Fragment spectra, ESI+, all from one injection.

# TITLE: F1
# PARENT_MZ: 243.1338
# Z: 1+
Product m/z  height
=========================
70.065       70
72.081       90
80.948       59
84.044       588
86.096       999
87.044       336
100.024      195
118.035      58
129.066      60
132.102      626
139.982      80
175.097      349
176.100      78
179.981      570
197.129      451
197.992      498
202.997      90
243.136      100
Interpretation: C11H19N2O4+; most likely C11H18N2O4 as [M+H]+. No structure assigned. Class: Carboxylic acids and derivatives. Eluted at 0.7 min.
Candidates for C11H18N2O4 [M+H]+, with the chance of each: Pyroglutamylleucine, CC(C)CC(NC(=O)C1CCC(=O)N1)C(=O)O: 0.15; PyroglutamylIsoleucine, CCC(C)C(NC(=O)C1CCC(=O)N1)C(=O)O: 0.07; something else: 0.78

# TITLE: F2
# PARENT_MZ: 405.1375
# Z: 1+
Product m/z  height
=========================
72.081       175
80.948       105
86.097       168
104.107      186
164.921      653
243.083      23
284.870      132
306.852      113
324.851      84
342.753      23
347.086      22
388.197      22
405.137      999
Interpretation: By mass alone: 104.107 C5H14NO+, 86.097 C5H12N+, 72.081 C4H10N+. Commonly read as 104.107 (choline), 86.097 (leucine or isoleucine immonium), though other structures fit. Eluted at 0.7 min.

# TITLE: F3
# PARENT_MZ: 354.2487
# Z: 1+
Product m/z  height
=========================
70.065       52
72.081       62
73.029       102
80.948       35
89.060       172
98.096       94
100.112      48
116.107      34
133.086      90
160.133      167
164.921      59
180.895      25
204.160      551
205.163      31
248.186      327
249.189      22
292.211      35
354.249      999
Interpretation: Best ion formula, uncertain: C16H36NO7+. Eluted at 0.7 min.

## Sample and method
Source given for the study: environmental samples
MS platform: Q Exactive
Study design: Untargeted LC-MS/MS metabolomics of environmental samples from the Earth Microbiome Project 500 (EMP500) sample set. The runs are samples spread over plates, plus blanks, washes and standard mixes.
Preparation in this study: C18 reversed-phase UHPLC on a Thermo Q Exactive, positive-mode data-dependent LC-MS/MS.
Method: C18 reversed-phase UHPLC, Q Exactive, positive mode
Dataset: EMP 500 Metabolomics
Keywords: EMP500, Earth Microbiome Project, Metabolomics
